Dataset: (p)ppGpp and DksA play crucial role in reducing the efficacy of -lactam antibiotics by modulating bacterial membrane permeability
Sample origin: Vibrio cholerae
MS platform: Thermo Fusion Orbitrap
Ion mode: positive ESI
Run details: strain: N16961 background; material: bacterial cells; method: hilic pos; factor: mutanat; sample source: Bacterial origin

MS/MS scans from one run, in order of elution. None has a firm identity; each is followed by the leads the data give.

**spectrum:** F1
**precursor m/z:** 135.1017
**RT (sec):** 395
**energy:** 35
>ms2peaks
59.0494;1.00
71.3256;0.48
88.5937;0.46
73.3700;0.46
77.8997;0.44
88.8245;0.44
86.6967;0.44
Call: The ion is C6H15O3+. This scan alone may not settle the call. Much of the strong signal is not assigned to this ion.

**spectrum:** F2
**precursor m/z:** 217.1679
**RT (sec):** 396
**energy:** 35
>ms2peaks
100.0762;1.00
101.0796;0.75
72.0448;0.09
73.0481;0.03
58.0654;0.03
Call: No annotation. The spectrum may be mixed.

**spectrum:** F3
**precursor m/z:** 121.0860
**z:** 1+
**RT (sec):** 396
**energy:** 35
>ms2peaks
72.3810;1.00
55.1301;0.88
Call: Ion formula probably C5H13O3+. This scan alone may not settle the call. Much of the strong signal is not assigned to this ion.

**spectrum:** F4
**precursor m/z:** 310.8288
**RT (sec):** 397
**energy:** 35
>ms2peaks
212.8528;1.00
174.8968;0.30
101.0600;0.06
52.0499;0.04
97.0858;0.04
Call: Likely inorganic or metal-containing ion. This scan alone may not settle the call. (p = 0.78)

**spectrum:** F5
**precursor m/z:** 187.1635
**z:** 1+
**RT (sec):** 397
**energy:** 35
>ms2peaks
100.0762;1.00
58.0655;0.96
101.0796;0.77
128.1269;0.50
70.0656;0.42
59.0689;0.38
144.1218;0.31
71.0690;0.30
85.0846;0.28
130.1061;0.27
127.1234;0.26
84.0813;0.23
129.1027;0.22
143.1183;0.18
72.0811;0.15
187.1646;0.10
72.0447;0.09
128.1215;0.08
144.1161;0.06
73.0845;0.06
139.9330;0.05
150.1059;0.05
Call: Ion C9H20N3O+, likely [M+H]+ of C9H19N3O; structure open. What was isolated is the M+1 isotope of that ion. (p = 0.72)

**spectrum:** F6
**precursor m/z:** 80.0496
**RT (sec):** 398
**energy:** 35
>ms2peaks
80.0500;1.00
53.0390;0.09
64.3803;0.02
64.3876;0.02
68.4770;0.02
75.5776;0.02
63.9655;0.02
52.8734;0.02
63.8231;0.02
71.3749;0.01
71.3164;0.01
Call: The ion is C5H6N+. This scan alone may not settle the call.

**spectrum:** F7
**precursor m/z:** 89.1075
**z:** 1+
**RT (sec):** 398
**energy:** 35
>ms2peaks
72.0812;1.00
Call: Likely Putrescine, NCCCCN (C4H12N2, [M+H]+). This scan alone may not settle the call. (p = 0.89).
Annotated peaks: m/z 72.0812 C4H10N+ loss of NH3
Structure candidates for C4H12N2 [M+H]+, most likely first: Putrescine, NCCCCN (89%) | something else (11%)

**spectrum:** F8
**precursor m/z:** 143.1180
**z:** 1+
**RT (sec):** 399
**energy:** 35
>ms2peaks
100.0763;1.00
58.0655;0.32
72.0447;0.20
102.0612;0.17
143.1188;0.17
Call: Ion C7H15N2O+, likely [M+H]+ of C7H14N2O; structure open. (p = 0.76).
Annotated peaks: m/z 58.0655 C3H8N+ loss of C4H7NO | m/z 72.0447 C3H6NO+ loss of C4H9N | m/z 100.0763 C5H10NO+ loss of C2H5N | m/z 143.1188 C7H15N2O+ (precursor)
Structure candidates for C7H14N2O [M+H]+, most likely first: N-[3-(aziridin-1-yl)propyl]acetamide, CC(=O)NCCCN1CC1 (in silico) (7%) | 1-(2-methyl-1,3-diazinan-4-yl)ethanone, CC(=O)C1CCNC(C)N1 (3%) | something else (90%)

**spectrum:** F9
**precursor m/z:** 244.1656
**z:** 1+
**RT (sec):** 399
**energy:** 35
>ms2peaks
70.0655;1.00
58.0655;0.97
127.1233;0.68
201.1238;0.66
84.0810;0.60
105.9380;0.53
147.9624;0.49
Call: Ion formula probably C11H22N3O3+. (p = 0.61).
Annotated peaks: m/z 58.0655 C3H8N+ | m/z 70.0655 C4H8N+ | m/z 84.0810 C5H10N+ | m/z 127.1233 C7H15N2+ | m/z 201.1238 C9H17N2O3+ loss of C2H5N

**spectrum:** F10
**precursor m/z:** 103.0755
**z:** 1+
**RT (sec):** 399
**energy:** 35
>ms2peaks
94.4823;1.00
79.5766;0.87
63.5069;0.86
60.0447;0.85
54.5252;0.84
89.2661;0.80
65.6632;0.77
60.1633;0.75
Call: The ion is C5H11O2+. This scan alone may not settle the call. Much of the strong signal is not assigned to this ion.

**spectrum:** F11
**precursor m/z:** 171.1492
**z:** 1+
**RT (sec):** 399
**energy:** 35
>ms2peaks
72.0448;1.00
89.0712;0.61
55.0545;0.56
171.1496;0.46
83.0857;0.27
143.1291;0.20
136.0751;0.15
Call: Ion C9H19N2O+, likely [M+H]+ of C9H18N2O; structure open. (p = 0.87).
Annotated peaks: m/z 55.0545 C4H7+ | m/z 72.0448 C3H6NO+ loss of C6H13N | m/z 83.0857 C6H11+ loss of C3H8N2O | m/z 89.0712 C3H9N2O+ loss of C6H10 | m/z 171.1496 C9H19N2O+ (precursor)
Structure candidates for C9H18N2O [M+H]+, most likely first: 3-Cyclohexyl-1,1-dimethylurea, CN(C)C(=O)NC1CCCCC1 (14%) | something else (86%)

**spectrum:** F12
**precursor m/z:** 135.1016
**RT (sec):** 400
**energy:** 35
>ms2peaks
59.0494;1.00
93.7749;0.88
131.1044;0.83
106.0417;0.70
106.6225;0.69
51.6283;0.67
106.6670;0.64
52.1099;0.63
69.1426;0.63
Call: Ion C6H15O3+, likely [M+H]+ of C6H14O3; structure open. Much of the strong signal is not assigned to this ion.

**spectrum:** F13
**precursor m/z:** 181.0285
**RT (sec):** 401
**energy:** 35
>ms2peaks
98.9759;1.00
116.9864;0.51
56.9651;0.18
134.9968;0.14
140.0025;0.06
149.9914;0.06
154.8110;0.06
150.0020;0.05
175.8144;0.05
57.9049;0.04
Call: Likely inorganic or metal-containing ion. (p = 0.80)

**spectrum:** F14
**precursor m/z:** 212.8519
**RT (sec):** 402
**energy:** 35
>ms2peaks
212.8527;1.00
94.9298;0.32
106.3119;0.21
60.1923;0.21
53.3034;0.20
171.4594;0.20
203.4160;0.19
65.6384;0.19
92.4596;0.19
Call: Likely inorganic or metal-containing ion. This scan alone may not settle the call. (p = 0.78)

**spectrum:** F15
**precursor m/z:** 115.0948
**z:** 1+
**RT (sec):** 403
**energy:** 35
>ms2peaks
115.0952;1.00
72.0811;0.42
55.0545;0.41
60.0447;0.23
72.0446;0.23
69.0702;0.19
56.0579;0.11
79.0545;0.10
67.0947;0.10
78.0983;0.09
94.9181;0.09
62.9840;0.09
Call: Ion C6H12NO+, likely [M+H]+ of C6H11NO; structure open. What was isolated is the M+1 isotope of that ion. (p = 0.80)

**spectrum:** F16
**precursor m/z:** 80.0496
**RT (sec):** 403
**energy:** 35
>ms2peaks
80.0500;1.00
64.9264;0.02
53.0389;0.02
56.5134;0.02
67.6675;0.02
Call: The ion is C5H6N+. This scan alone may not settle the call.

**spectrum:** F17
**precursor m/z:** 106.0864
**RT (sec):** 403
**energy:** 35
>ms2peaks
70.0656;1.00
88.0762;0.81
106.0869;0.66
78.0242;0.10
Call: Ion C4H12NO2+, likely [M+H]+ of C4H11NO2; structure open. (p = 0.86).
Annotated peaks: m/z 70.0656 C4H8N+ loss of 2 H2O | m/z 88.0762 C4H10NO+ loss of H2O | m/z 106.0869 C4H12NO2+ (precursor)
Structure candidates for C4H11NO2 [M+H]+, most likely first: Diethanolamine, OCCNCCO (37%) | 3-aminobutane-1,3-diol, CC(N)(O)CCO (8%) | 1-aminobutane-1,3-diol, CC(O)CC(N)O (7%) | something else (48%)

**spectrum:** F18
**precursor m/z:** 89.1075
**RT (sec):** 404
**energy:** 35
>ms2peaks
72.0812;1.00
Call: Likely Putrescine, NCCCCN (C4H12N2, [M+H]+). This scan alone may not settle the call. (p = 0.89).
Annotated peaks: m/z 72.0812 C4H10N+ loss of NH3
Structure candidates for C4H12N2 [M+H]+, most likely first: Putrescine, NCCCCN (89%) | something else (11%)

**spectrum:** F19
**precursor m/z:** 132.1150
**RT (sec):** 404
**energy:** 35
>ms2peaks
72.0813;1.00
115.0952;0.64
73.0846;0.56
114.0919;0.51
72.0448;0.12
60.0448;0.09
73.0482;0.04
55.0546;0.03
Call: Unknown. The spectrum may be mixed.

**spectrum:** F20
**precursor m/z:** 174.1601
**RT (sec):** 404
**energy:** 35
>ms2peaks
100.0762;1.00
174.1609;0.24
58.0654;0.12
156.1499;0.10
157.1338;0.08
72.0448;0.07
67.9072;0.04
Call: Tentatively N-[3-(3-aminopropylamino)propyl]acetamide, CC(=O)NCCCNCCCN or a related isomer (C8H19N3O, [M+H]+). (p = 0.52) The spectrum may be mixed.
Annotated peaks: m/z 58.0654 C3H8N+ | m/z 72.0448 C3H6NO+ | m/z 100.0762 C5H10NO+ loss of C3H10N2 | m/z 156.1499 C8H18N3+ loss of H2O | m/z 157.1338 C8H17N2O+ loss of NH3 | m/z 174.1609 C8H20N3O+ (precursor)
Structure candidates for C8H19N3O [M+H]+, most likely first: N-[3-(3-aminopropylamino)propyl]acetamide, CC(=O)NCCCNCCCN (38%) | something else (62%)

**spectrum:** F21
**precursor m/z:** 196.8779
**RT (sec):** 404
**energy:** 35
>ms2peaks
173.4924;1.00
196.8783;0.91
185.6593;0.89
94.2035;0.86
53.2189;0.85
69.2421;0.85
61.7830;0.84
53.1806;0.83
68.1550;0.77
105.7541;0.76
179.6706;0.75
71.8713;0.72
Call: Likely inorganic or metal-containing ion. This scan alone may not settle the call. (p = 0.78)

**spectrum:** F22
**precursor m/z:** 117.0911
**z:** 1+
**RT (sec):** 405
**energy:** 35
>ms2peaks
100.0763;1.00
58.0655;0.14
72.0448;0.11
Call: Ion formula probably C6H13O2+. This scan alone may not settle the call. Much of the strong signal is not assigned to this ion. The spectrum may be mixed.
